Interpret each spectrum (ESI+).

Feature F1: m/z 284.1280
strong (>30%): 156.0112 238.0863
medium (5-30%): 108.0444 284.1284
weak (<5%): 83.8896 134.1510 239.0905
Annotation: Likely formula C17H17NO3 ([M+H]+, ion C17H18NO3+). Confidence 0.76. Eluted at 195 s.
Annotated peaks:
108.0444: C6H6NO+
238.0863: C15H12NO2+ (C2H6O lost)
284.1284: C17H18NO3+ (precursor)

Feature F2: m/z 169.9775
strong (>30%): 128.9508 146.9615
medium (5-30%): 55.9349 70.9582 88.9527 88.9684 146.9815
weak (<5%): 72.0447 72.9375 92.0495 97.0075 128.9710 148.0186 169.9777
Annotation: Likely inorganic or metal-containing ion. Confidence 0.80. Eluted at 196 s.

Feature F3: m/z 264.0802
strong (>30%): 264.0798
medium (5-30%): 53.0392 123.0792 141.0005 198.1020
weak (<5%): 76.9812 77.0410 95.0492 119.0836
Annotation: Likely N-(4,6-dimethylpyrimidin-2-yl)benzenesulfonamide, Cc1cc(C)nc(NS(=O)(=O)c2ccccc2)n1 (C12H13N3O2S, [M+H]+). Confidence 0.75. Eluted at 201 s.
Annotated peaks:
53.0392: C4H5+
77.0410: C3H9S+
95.0492: C6H7O+
123.0792: C6H9N3+•
141.0005: C6H5O2S+ from *S(=O)(=O)c1ccccc1
198.1020: C12H12N3+ (H2O2S lost)
264.0798: C12H14N3O2S+ (precursor)
Chance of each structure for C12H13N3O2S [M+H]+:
N-(4,6-dimethylpyrimidin-2-yl)benzenesulfonamide, Cc1cc(C)nc(NS(=O)(=O)c2ccccc2)n1 (0.75)
none of these (0.25)

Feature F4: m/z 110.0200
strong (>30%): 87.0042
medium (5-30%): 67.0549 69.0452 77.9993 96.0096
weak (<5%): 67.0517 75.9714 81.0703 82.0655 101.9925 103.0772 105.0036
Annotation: Unassigned. Eluted at 208 s.

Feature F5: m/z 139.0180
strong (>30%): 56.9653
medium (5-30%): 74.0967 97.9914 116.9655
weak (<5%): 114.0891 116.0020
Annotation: Likely inorganic or metal-containing ion. Confidence 0.80. Eluted at 209 s.

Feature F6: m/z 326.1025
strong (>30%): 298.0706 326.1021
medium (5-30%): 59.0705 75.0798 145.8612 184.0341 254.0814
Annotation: Likely formula C18H15NO5 ([M+H]+, ion C18H16NO5+). A better scan would help confirm this. Confidence 0.89. Eluted at 209 s.
Annotated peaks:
254.0814: C15H12NO3+ (C3H4O2 lost)
298.0706: C16H12NO5+ (C2H4 lost)
326.1021: C18H16NO5+ (precursor)

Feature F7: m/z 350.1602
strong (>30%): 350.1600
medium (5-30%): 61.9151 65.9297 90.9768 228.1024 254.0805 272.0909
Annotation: Formula candidates: C18H24NO6+ 0.48. Eluted at 210 s.

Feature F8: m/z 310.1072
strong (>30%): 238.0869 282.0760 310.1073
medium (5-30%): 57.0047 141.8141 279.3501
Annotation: Likely formula C18H15NO4 ([M+H]+, ion C18H16NO4+). Confidence 0.90. Eluted at 212 s.
Annotated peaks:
238.0869: C15H12NO2+ (C3H4O2 lost)
282.0760: C16H12NO4+ (C2H4 lost)
310.1073: C18H16NO4+ (precursor)
Chance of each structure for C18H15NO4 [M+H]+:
ethyl 4-(1,3-dioxo-4H-isoquinolin-2-yl)benzoate, CCOC(=O)c1ccc(N2C(=O)Cc3ccccc3C2=O)cc1 (0.47)
ethyl 2-(4-hydroxyphenyl)-4-oxoquinoline-1-carboxylate, CCOC(=O)n1c(-c2ccc(O)cc2)cc(=O)c2ccccc21 (0.05)
ethyl 2-(4-hydroxyphenyl)-4-oxo-1H-quinoline-6-carboxylate, CCOC(=O)c1ccc2[nH]c(-c3ccc(O)cc3)cc(=O)c2c1 (0.03)
none of these (0.45)

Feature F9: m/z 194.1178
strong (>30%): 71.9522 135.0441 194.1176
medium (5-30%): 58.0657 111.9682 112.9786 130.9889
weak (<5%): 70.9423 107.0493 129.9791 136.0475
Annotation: Likely formula C11H16NO2 ([M]+, ion C11H16NO2+). Confidence 0.81. Eluted at 215 s.
Annotated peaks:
58.0657: C3H8N+
107.0493: C7H7O+ (C4H9NO lost)
135.0441: C8H7O2+ (C3H9N lost)
194.1176: C11H16NO2+ (precursor)
Chance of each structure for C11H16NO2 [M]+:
(4-carboxyphenyl)methyl-trimethylazanium, C[N+](C)(C)Cc1ccc(C(=O)O)cc1 (0.48)
(3-carboxyphenyl)methyl-trimethylazanium, C[N+](C)(C)Cc1cccc(C(=O)O)c1 (0.03)
none of these (0.49)

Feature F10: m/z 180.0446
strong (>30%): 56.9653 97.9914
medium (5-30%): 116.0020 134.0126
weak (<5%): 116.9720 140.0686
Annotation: Likely calcium adduct ion: CaC6H10N3O+. Confidence 0.90. Eluted at 215 s.

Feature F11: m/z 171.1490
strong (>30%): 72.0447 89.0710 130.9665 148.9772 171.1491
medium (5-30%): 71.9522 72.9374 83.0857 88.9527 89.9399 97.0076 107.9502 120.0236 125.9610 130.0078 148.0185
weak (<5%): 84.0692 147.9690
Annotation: Best ion formula, uncertain: C9H19N2O+. Much of the strong signal is not assigned to this ion. Eluted at 219 s.

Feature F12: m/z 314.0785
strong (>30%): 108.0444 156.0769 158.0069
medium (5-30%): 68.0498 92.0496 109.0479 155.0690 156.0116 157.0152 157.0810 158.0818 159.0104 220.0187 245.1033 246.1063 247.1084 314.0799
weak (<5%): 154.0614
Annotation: Not annotated. Eluted at 221 s.

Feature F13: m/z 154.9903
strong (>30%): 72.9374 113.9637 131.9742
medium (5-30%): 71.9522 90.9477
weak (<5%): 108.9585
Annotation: Likely inorganic or metal-containing ion. Confidence 0.80. Eluted at 224 s.

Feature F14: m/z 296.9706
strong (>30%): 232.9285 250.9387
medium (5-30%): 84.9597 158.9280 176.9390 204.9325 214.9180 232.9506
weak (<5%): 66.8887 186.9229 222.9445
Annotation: Likely inorganic or metal-containing ion. Confidence 0.80. Eluted at 225 s.

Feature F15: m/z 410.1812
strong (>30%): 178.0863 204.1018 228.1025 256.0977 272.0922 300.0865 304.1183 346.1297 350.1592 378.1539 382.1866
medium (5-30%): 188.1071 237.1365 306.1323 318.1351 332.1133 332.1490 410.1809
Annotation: Likely formula C20H27NO8 ([M+H]+, ion C20H28NO8+). Confidence 0.83. Eluted at 227 s.
Annotated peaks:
178.0863: C10H12NO2+
188.1071: C12H14NO+
204.1018: C12H14NO2+
228.1025: C14H14NO2+
237.1365: C13H19NO3+•
304.1183: C16H18NO5+
332.1133: C17H18NO6+ (C3H10O2 lost)
332.1490: C18H22NO5+ (C2H6O3 lost)
346.1297: C18H20NO6+ (C2H8O2 lost)
350.1592: C18H24NO6+ (C2H4O2 lost)
378.1539: C19H24NO7+ (CH4O lost)
382.1866: C19H28NO7+ (CO lost)
410.1809: C20H28NO8+ (precursor)

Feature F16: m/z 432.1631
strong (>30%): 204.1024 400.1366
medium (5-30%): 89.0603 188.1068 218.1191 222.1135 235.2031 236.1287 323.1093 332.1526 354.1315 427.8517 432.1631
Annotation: Likely formula C20H27NO8 ([M+Na]+, ion C20H27NNaO8+). Another ion of the same compound would help confirm this. Confidence 0.79. Eluted at 227 s.
Annotated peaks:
89.0603: C4H9O2+
188.1068: C12H14NO+
204.1024: C12H14NO2+
222.1135: C12H16NO3+
236.1287: C13H18NO3+
323.1093: C14H20NaO7+
354.1315: C18H21NNaO5+ (C2H6O3 lost)
400.1366: C19H23NNaO7+ (CH4O lost)
432.1631: C20H27NNaO8+ (precursor)

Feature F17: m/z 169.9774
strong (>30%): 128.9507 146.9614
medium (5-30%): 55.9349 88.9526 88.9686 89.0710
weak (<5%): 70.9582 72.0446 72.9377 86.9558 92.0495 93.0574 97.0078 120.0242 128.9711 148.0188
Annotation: Likely inorganic or metal-containing ion. Confidence 0.80. Eluted at 227 s.

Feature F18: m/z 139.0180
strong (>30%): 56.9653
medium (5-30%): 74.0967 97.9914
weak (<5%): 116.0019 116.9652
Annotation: Likely inorganic or metal-containing ion. Confidence 0.80. Eluted at 241 s.

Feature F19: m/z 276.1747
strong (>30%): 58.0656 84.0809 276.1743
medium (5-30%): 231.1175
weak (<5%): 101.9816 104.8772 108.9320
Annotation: Tentatively cyclobenzaprine, CN(C)CCC=C1c2ccccc2C=Cc2ccccc21 (C20H21N, [M+H]+). Confidence 0.54. Eluted at 242 s.
Annotated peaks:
58.0656: C3H8N+
84.0809: C5H10N+
231.1175: C18H15+ (C2H7N lost)
276.1743: C20H22N+ (precursor)
Chance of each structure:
cyclobenzaprine, CN(C)CCC=C1c2ccccc2C=Cc2ccccc21 as [M+H]+ (0.54)
E-10-Hydroxyamitriptyline, CN(C)CCC=C1c2ccccc2CC(O)c2ccccc21 as [M+H-H2O]+ (0.12)
none of these (0.34)

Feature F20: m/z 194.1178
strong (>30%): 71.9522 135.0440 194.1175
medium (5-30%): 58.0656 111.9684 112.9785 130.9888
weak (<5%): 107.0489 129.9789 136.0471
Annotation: Likely formula C11H16NO2 ([M]+, ion C11H16NO2+). Confidence 0.81. Eluted at 245 s.
Annotated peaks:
58.0656: C3H8N+
107.0489: C7H7O+ (C4H9NO lost)
135.0440: C8H7O2+ (C3H9N lost)
194.1175: C11H16NO2+ (precursor)
Chance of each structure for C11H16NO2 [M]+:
(4-carboxyphenyl)methyl-trimethylazanium, C[N+](C)(C)Cc1ccc(C(=O)O)cc1 (0.48)
(3-carboxyphenyl)methyl-trimethylazanium, C[N+](C)(C)Cc1cccc(C(=O)O)c1 (0.03)
none of these (0.49)

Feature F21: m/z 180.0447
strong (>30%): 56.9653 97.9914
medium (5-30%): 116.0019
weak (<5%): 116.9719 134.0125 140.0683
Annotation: Likely calcium adduct ion: CaC6H10N3O+. Confidence 0.90. Eluted at 249 s.

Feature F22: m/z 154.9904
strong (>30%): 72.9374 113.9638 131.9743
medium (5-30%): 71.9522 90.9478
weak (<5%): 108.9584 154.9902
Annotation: Likely inorganic or metal-containing ion. Confidence 0.80. Eluted at 254 s.

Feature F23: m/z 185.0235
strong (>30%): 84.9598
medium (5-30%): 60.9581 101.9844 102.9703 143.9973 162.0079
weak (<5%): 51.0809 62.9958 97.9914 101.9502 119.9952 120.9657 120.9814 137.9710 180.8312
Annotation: Likely inorganic or metal-containing ion. Confidence 0.80. Eluted at 255 s.

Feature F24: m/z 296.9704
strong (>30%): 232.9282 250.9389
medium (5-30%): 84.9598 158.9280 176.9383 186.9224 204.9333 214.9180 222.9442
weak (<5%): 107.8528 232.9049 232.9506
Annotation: Likely inorganic or metal-containing ion. Confidence 0.80. Eluted at 256 s.

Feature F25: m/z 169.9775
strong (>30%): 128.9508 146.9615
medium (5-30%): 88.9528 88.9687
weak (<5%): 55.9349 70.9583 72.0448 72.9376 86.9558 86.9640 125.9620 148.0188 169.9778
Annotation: Likely inorganic or metal-containing ion. Confidence 0.80. Eluted at 259 s.

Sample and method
Mass spectrometer: Q Exactive
Sample metadata: method: C18 reverse phase, positive mode, Q Exactive; run type: standard; material: six sulfonamide standard mix
Project: ONR Primary - Stool
Tags: sleep, GNPS, ONR, Stool, Metabolomics
Accession: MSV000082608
